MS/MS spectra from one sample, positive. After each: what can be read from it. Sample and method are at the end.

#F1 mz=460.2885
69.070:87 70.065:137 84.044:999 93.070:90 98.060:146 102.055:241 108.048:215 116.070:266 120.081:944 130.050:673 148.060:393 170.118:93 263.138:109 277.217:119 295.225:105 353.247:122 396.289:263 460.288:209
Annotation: Ion C23H42NO8+, likely [M+H]+ of C23H41NO8; structure open. Class: Carboxylic acids and derivatives. Estimated probability 0.82. RT = 313 s.
Peak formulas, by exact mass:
  460.288 C23H42NO8+ precursor
  277.217 C18H29O2+
  170.118 C9H16NO2+
  148.060 C5H10NO4+
  130.050 C5H8NO3+
  120.081 C8H10N+
  116.070 C5H10NO2+
  102.055 C4H8NO2+
  98.060 C5H8NO+
  93.070 C7H9+
  84.044 C4H6NO+
  70.065 C4H8N+
  69.070 C5H9+

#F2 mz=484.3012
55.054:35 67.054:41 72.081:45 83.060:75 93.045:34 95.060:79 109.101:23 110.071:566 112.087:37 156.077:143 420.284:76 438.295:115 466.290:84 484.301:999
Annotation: Ion C24H42N3O7+, likely [M+H]+ of C24H41N3O7; structure open. Class: Carboxylic acids and derivatives. A better scan would help confirm this. Estimated probability 0.77. RT = 277 s.
Peak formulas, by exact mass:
  484.301 C24H42N3O7+ precursor
  466.290 C24H40N3O6+ (loss of H2O)
  438.295 C23H40N3O5+ (loss of CH2O2)
  420.284 C23H38N3O4+ (loss of CH2O2 + H2O)
  156.077 C6H10N3O2+
  112.087 C5H10N3+
  110.071 C5H8N3+
  109.101 C8H13+
  95.060 C5H7N2+
  93.045 C5H5N2+
  83.060 C4H7N2+
  72.081 C4H10N+
  67.054 C5H7+
  55.054 C4H7+

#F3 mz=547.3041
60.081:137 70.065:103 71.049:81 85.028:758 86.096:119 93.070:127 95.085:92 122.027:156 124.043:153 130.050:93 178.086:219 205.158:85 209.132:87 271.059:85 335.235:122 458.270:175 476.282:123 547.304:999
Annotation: Ion C26H47N2O8S+, likely [M+NH4]+ of C26H43NO8S; structure open. A better scan would help confirm this. Estimated probability 0.89. RT = 291 s.
Peak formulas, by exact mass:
  547.304 C26H47N2O8S+ precursor
  458.270 C24H42O6S+•
  205.158 C14H21O+
  178.086 C10H12NO2+
  130.050 C5H8NO3+
  124.043 C3H10NO2S+
  122.027 C3H8NO2S+
  95.085 C7H11+
  93.070 C7H9+
  86.096 C5H12N+
  85.028 C4H5O2+
  71.049 C4H7O+
  70.065 C4H8N+
  60.081 C3H10N+

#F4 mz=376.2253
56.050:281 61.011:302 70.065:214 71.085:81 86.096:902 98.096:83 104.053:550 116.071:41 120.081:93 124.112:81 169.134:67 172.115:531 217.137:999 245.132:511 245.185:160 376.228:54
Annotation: Ion C17H34N3O4S+, likely [M+H]+ of C17H33N3O4S; structure open. A better scan would help confirm this. Estimated probability 0.85. RT = 263 s.
Peak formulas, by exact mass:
  376.228 C17H34N3O4S+ precursor
  245.185 C12H25N2O3+
  245.132 C11H21N2O2S+
  217.137 C10H21N2OS+
  172.115 C9H18NS+
  169.134 C9H17N2O+
  124.112 C8H14N+
  120.081 C8H10N+
  116.071 C5H10NO2+
  104.053 C4H10NS+
  98.096 C6H12N+
  86.096 C5H12N+
  71.085 C5H11+
  70.065 C4H8N+
  61.011 C2H5S+
  56.050 C3H6N+

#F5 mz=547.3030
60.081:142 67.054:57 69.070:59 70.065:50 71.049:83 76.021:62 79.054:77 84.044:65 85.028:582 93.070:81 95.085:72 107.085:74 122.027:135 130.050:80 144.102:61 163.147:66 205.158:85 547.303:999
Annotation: Ion C26H47N2O8S+, likely [M+NH4]+ of C26H43NO8S; structure open. A better scan would help confirm this. Estimated probability 0.88. RT = 302 s.
Peak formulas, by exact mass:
  547.303 C26H47N2O8S+ precursor
  205.158 C14H21O+
  163.147 C12H19+
  144.102 C7H14NO2+
  130.050 C5H8NO3+
  122.027 C3H8NO2S+
  107.085 C8H11+
  95.085 C7H11+
  93.070 C7H9+
  85.028 C4H5O2+
  84.044 C4H6NO+
  79.054 C6H7+
  76.021 C2H6NS+
  71.049 C4H7O+
  70.065 C4H8N+
  69.070 C5H9+
  67.054 C5H7+
  60.081 C3H10N+

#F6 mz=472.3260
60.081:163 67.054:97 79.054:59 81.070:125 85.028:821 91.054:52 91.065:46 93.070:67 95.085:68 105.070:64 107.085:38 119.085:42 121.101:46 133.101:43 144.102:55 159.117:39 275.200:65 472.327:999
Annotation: Ion C25H46NO7+, likely [M+H]+ of C25H45NO7; structure open. Class: Fatty Acyls. Estimated probability 0.96. RT = 303 s.
Peak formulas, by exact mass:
  472.327 C25H46NO7+ precursor
  159.117 C12H15+
  144.102 C7H14NO2+
  133.101 C10H13+
  121.101 C9H13+
  119.085 C9H11+
  107.085 C8H11+
  105.070 C8H9+
  95.085 C7H11+
  93.070 C7H9+
  91.054 C7H7+
  85.028 C4H5O2+
  81.070 C6H9+
  79.054 C6H7+
  67.054 C5H7+
  60.081 C3H10N+

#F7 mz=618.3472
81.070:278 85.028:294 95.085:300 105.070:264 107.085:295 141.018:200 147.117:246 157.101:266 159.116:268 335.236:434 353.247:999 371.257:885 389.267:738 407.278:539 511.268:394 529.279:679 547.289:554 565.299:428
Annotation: Ion C30H52NO12+, likely [M+NH4]+ of C30H48O12; structure open. Class: Steroids and steroid derivatives. Estimated probability 0.97. RT = 298 s.
Peak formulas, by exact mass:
  565.299 C30H45O10+ (loss of 2 H2O + NH3)
  547.289 C30H43O9+ (loss of H9NO3)
  529.279 C30H41O8+ (loss of H11NO4)
  407.278 C24H39O5+
  389.267 C24H37O4+
  335.236 C24H31O+
  159.116 C12H15+
  157.101 C12H13+
  147.117 C11H15+
  141.018 C6H5O4+
  107.085 C8H11+
  105.070 C8H9+
  95.085 C7H11+
  85.028 C4H5O2+
  81.070 C6H9+

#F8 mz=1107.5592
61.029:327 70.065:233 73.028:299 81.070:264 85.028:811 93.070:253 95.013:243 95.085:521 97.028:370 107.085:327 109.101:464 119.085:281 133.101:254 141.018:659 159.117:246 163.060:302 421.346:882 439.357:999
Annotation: Fragments with one fitting formula: 159.117 C12H15+, 141.018 C6H5O4+, 133.101 C10H13+, 119.085 C9H11+, 109.101 C8H13+, 107.085 C8H11+, 97.028 C5H5O2+, 95.085 C7H11+, 95.013 C5H3O2+, 93.070 C7H9+, 85.028 C4H5O2+, 81.070 C6H9+, 73.028 C3H5O2+, 70.065 C4H8N+, 61.029 C2H5O2+. RT = 274 s

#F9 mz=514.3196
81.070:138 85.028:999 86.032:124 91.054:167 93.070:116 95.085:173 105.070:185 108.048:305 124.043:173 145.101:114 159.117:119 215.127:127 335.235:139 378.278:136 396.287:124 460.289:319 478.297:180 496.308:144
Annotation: Ion C27H48NO6S+, likely [M+H]+ of C27H47NO6S; structure open. Class: Steroids and steroid derivatives. Estimated probability 0.88. RT = 312 s.
Peak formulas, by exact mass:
  496.308 C27H46NO5S+ (loss of H2O)
  478.297 C27H44NO4S+ (loss of 2 H2O)
  460.289 C27H42NO3S+ (loss of 3 H2O)
  396.287 C23H40O5+•
  378.278 C26H36NO+
  335.235 C24H31O+
  215.127 C11H19O4+
  159.117 C12H15+
  145.101 C11H13+
  124.043 C3H10NO2S+
  108.048 C3H10NOS+
  105.070 C8H9+
  95.085 C7H11+
  93.070 C7H9+
  91.054 C7H7+
  85.028 C4H5O2+
  81.070 C6H9+

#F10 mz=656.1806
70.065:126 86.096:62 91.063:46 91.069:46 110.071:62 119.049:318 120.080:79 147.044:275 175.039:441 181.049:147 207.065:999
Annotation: Ion C28H34NO17+, likely [M+NH4]+ of C28H30O17; structure open. Class: Organooxygen compounds. Estimated probability 0.75. RT = 268 s.
Peak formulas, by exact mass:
  207.065 C11H11O4+
  181.049 C9H9O4+
  175.039 C10H7O3+
  147.044 C9H7O2+
  119.049 C8H7O+

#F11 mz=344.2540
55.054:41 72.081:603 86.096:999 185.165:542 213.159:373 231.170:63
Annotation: [M+H]+ of C17H33N3O4; a weak lead is Val-Leu-Ile, CCC(C)C(NC(=O)C(CC(C)C)NC(=O)C(N)C(C)C)C(=O)O or something close to it. Class: Polypeptides. Estimated probability 0.52. RT = 256 s.
Chance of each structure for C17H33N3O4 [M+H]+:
  Val-Ile-Ile, CCC(C)C(NC(=O)C(NC(=O)C(N)C(C)C)C(C)CC)C(=O)O 0.06
  Val-Ile-Leu, CCC(C)C(NC(=O)C(N)C(C)C)C(=O)NC(CC(C)C)C(=O)O 0.04
  Val-Leu-Ile, CCC(C)C(NC(=O)C(CC(C)C)NC(=O)C(N)C(C)C)C(=O)O 0.03
  something else 0.87
Peak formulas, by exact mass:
  231.170 C11H23N2O3+
  213.159 C11H21N2O2+
  185.165 C10H21N2O+
  86.096 C5H12N+
  72.081 C4H10N+
  55.054 C4H7+

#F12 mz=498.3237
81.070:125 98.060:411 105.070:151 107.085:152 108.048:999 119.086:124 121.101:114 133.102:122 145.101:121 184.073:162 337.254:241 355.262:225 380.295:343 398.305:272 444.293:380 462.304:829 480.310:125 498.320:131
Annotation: [M+H]+ of C27H47NO5S; best candidate, uncertain: CC(CCC(=O)NCCS(C)=O)C1CCC2C3C(O)CC4CC(O)CCC4(C)C3CC(O)C12C. Class: Steroids and steroid derivatives. Estimated probability 0.56. RT = 299 s.
Chance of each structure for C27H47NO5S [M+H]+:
  CC(CCC(=O)NCCS(C)=O)C1CCC2C3C(O)CC4CC(O)CCC4(C)C3CC(O)C12C 0.56
  something else 0.44
Peak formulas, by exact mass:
  498.320 C27H48NO5S+ precursor
  462.304 C27H44NO3S+ (loss of 2 H2O)
  444.293 C27H42NO2S+ (loss of 3 H2O)
  398.305 C26H40NO2+
  380.295 C26H38NO+
  355.262 C24H35O2+
  184.073 C9H12O4+•
  145.101 C11H13+
  133.102 C10H13+
  121.101 C9H13+
  119.086 C9H11+
  108.048 C3H10NOS+
  107.085 C8H11+
  105.070 C8H9+
  98.060 C5H8NO+
  81.070 C6H9+

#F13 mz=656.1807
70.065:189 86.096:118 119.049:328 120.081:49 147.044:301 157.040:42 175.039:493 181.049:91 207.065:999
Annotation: Ion C28H34NO17+, likely [M+NH4]+ of C28H30O17; structure open. Class: Organooxygen compounds. Estimated probability 0.75. RT = 273 s.
Peak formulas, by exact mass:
  207.065 C11H11O4+
  181.049 C9H9O4+
  175.039 C10H7O3+
  147.044 C9H7O2+
  119.049 C8H7O+

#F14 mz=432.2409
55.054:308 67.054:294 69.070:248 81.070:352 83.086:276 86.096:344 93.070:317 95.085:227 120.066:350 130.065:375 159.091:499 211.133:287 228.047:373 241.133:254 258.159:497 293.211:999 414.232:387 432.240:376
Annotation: Ion formula probably C21H38NO6S+. A better scan would help confirm this. Estimated probability 0.72. RT = 303 s.
Peak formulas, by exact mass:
  432.240 C21H38NO6S+ precursor
  414.232 C21H36NO5S+ (loss of H2O)
  293.211 C18H29O3+
  228.047 C13H10NOS+
  211.133 C12H19O3+
  130.065 C9H8N+
  120.066 C4H10NO3+
  95.085 C7H11+
  93.070 C7H9+
  86.096 C5H12N+
  83.086 C6H11+
  81.070 C6H9+
  69.070 C5H9+
  67.054 C5H7+
  55.054 C4H7+

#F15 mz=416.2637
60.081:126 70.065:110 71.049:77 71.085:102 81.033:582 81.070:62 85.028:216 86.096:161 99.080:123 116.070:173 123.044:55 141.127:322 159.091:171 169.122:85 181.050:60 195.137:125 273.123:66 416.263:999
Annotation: Ion C21H38NO7+, likely [M+H]+ of C21H37NO7; structure open. Estimated probability 0.73. RT = 273 s.
Peak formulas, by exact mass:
  416.263 C21H38NO7+ precursor
  195.137 C12H19O2+
  181.050 C9H9O4+
  169.122 C10H17O2+
  141.127 C9H17O+
  123.044 C7H7O2+
  116.070 C5H10NO2+
  99.080 C6H11O+
  86.096 C5H12N+
  85.028 C4H5O2+
  81.070 C6H9+
  81.033 C5H5O+
  71.085 C5H11+
  71.049 C4H7O+
  70.065 C4H8N+
  60.081 C3H10N+

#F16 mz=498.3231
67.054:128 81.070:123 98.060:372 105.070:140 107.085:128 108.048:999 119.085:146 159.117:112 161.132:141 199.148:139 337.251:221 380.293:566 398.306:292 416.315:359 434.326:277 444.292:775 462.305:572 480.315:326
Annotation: [M+H]+ of C27H47NO5S; best candidate, uncertain: CC(CCC(=O)NCCS(C)=O)C1CCC2C3C(O)CC4CC(O)CCC4(C)C3CC(O)C12C. Class: Steroids and steroid derivatives. Estimated probability 0.55. RT = 304 s.
Chance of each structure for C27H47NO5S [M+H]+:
  CC(CCC(=O)NCCS(C)=O)C1CCC2C3C(O)CC4CC(O)CCC4(C)C3CC(O)C12C 0.55
  something else 0.45
Peak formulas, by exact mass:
  480.315 C27H46NO4S+ (loss of H2O)
  462.305 C27H44NO3S+ (loss of 2 H2O)
  444.292 C27H42NO2S+ (loss of 3 H2O)
  434.326 C26H44NO4+ (loss of CH4OS)
  416.315 C26H42NO3+ (loss of CH6O2S)
  398.306 C26H40NO2+
  380.293 C26H38NO+
  337.251 C24H33O+
  199.148 C15H19+
  161.132 C12H17+
  159.117 C12H15+
  119.085 C9H11+
  108.048 C3H10NOS+
  107.085 C8H11+
  105.070 C8H9+
  98.060 C5H8NO+
  81.070 C6H9+
  67.054 C5H7+

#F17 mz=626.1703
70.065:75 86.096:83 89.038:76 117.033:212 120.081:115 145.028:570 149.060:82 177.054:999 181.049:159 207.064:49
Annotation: Ion C27H32NO16+, likely [M+NH4]+ of C27H28O16; structure open. Estimated probability 0.74. RT = 284 s.
Peak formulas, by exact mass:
  207.064 C11H11O4+
  181.049 C9H9O4+
  177.054 C10H9O3+
  149.060 C9H9O2+
  145.028 C9H5O2+
  117.033 C8H5O+
  89.038 C7H5+

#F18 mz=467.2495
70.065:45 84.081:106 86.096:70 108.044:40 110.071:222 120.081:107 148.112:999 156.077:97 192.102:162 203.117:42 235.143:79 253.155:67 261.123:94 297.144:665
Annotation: Ion formula probably C22H35N4O7+. Estimated probability 0.74. RT = 269 s.
Peak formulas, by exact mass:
  297.144 C14H21N2O5+
  261.123 C14H17N2O3+
  253.155 C13H21N2O3+
  235.143 C13H19N2O2+
  203.117 C12H15N2O+
  192.102 C11H14NO2+
  156.077 C6H10N3O2+
  148.112 C10H14N+
  120.081 C8H10N+
  110.071 C5H8N3+
  108.044 C6H6NO+
  86.096 C5H12N+
  84.081 C5H10N+
  70.065 C4H8N+

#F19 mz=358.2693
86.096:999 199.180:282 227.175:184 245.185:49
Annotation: Ion C18H36N3O4+, likely [M+H]+ of C18H35N3O4; structure open. Estimated probability 0.99. RT = 270 s.
Chance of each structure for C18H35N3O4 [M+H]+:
  Leu-leu-leu, CC(C)CC(N)C(=O)NC(CC(C)C)C(=O)NC(CC(C)C)C(=O)O 0.15
  Ile-Ile-Ile, CCC(C)C(N)C(=O)NC(C(=O)NC(C(=O)O)C(C)CC)C(C)CC 0.04
  something else 0.81
Peak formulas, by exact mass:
  245.185 C12H25N2O3+
  227.175 C12H23N2O2+
  199.180 C11H23N2O+
  86.096 C5H12N+

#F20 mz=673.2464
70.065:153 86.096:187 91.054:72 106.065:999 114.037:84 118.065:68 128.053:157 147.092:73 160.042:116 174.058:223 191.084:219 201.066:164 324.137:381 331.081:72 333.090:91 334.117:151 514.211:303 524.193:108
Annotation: [M+H]+ of C31H40N6O7S2; a weak lead is CC1(C)SC(CNC(=O)C(NC(=O)C(NC(=O)C(N)c2ccccc2)C2NC(C(=O)O)C(C)(C)S2)c2ccccc2)NC1C(=O)O or something close to it. Class: Carboxylic acids and derivatives. Estimated probability 0.52. RT = 276 s.
Chance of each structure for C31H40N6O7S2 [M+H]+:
  CC1(C)SC(CNC(=O)C(NC(=O)C(NC(=O)C(N)c2ccccc2)C2NC(C(=O)O)C(C)(C)S2)c2ccccc2)NC1C(=O)O 0.41
  something else 0.59
Peak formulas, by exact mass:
  514.211 C25H32N5O5S+
  174.058 C7H12NO2S+
  160.042 C6H10NO2S+
  147.092 C9H11N2+
  128.053 C6H10NS+
  118.065 C8H8N+
  114.037 C5H8NS+
  106.065 C7H8N+
  91.054 C7H7+
  86.096 C5H12N+
  70.065 C4H8N+

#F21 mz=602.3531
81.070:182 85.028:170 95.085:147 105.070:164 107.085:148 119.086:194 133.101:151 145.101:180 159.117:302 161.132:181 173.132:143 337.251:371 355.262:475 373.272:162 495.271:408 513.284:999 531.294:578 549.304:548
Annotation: [M+NH4]+ of C30H48O11; a weak lead is choloyl-24-O-(beta-glucuronate), CC(CCC(=O)OC1OC(C(=O)O)C(O)C(O)C1O)C1CCC2C3C(O)CC4CC(O)CCC4(C)C3CC(O)C12C or something close to it. Class: Steroids and steroid derivatives. Estimated probability 0.52. RT = 308 s.
Chance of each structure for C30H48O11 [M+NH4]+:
  choloyl-24-O-(beta-glucuronate), CC(CCC(=O)OC1OC(C(=O)O)C(O)C(O)C1O)C1CCC2C3C(O)CC4CC(O)CCC4(C)C3CC(O)C12C 0.16
  Cholic acid glucuronide, CC(CCC(=O)O)C1CCC2C3C(O)CC4CC(OC5OC(C(=O)O)C(O)C(O)C5O)CCC4(C)C3CC(O)C12C 0.05
  something else 0.79
Peak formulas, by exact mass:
  549.304 C30H45O9+ (loss of 2 H2O + NH3)
  531.294 C30H43O8+ (loss of H9NO3)
  513.284 C30H41O7+ (loss of H11NO4)
  373.272 C24H37O3+
  173.132 C13H17+
  161.132 C12H17+
  159.117 C12H15+
  145.101 C11H13+
  133.101 C10H13+
  119.086 C9H11+
  107.085 C8H11+
  105.070 C8H9+
  95.085 C7H11+
  85.028 C4H5O2+
  81.070 C6H9+

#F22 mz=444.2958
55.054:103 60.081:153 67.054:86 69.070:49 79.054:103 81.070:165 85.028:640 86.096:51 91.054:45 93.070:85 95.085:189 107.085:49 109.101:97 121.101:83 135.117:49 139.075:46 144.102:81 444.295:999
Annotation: A weak lead: CAR 16:2;O3, C23H41NO7, [M+H]+. Estimated probability 0.85. RT = 296 s.
Peak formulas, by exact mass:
  444.295 C23H42NO7+ precursor
  144.102 C7H14NO2+
  139.075 C8H11O2+
  135.117 C10H15+
  121.101 C9H13+
  109.101 C8H13+
  107.085 C8H11+
  95.085 C7H11+
  93.070 C7H9+
  91.054 C7H7+
  86.096 C5H12N+
  85.028 C4H5O2+
  81.070 C6H9+
  79.054 C6H7+
  69.070 C5H9+
  67.054 C5H7+
  60.081 C3H10N+
  55.054 C4H7+

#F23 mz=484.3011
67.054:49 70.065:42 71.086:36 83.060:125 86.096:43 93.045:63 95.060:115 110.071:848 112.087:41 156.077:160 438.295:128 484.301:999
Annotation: Ion C24H42N3O7+, likely [M+H]+ of C24H41N3O7; structure open. A better scan would help confirm this. Estimated probability 0.77. RT = 270 s.
Peak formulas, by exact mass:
  484.301 C24H42N3O7+ precursor
  438.295 C23H40N3O5+ (loss of CH2O2)
  156.077 C6H10N3O2+
  112.087 C5H10N3+
  110.071 C5H8N3+
  95.060 C5H7N2+
  93.045 C5H5N2+
  86.096 C5H12N+
  83.060 C4H7N2+
  71.086 C5H11+
  70.065 C4H8N+
  67.054 C5H7+

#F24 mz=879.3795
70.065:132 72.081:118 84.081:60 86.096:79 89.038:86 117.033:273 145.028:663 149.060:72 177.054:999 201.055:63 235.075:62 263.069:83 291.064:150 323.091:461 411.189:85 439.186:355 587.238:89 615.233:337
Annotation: Ion C48H55N4O12+, likely [M+H]+ of C48H54N4O12; structure open. A better scan would help confirm this. Estimated probability 0.82. RT = 306 s.
Peak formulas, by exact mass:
  615.233 C34H35N2O9+
  587.238 C33H35N2O8+
  439.186 C24H27N2O6+
  323.091 C19H15O5+
  263.069 C17H11O3+
  235.075 C16H11O2+
  201.055 C12H9O3+
  177.054 C10H9O3+
  149.060 C9H9O2+
  145.028 C9H5O2+
  117.033 C8H5O+
  89.038 C7H5+
  86.096 C5H12N+
  84.081 C5H10N+
  72.081 C4H10N+
  70.065 C4H8N+

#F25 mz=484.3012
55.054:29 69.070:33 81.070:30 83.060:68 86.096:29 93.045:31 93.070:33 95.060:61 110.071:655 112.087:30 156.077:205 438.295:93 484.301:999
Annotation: Ion C24H42N3O7+, likely [M+H]+ of C24H41N3O7; structure open. Class: Carboxylic acids and derivatives. A better scan would help confirm this. Estimated probability 0.76. RT = 283 s.
Peak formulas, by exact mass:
  484.301 C24H42N3O7+ precursor
  438.295 C23H40N3O5+ (loss of CH2O2)
  156.077 C6H10N3O2+
  112.087 C5H10N3+
  110.071 C5H8N3+
  95.060 C5H7N2+
  93.070 C7H9+
  93.045 C5H5N2+
  86.096 C5H12N+
  83.060 C4H7N2+
  81.070 C6H9+
  69.070 C5H9+
  55.054 C4H7+

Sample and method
Source: Mus musculus
MS platform: Q Exactive
Preparation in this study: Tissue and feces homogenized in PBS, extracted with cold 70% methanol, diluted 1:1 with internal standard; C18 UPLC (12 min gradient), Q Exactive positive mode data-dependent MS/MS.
Material: cecum
Extract: 70% methanol
Dataset: BAAT knockout mouse metabolome
Accession: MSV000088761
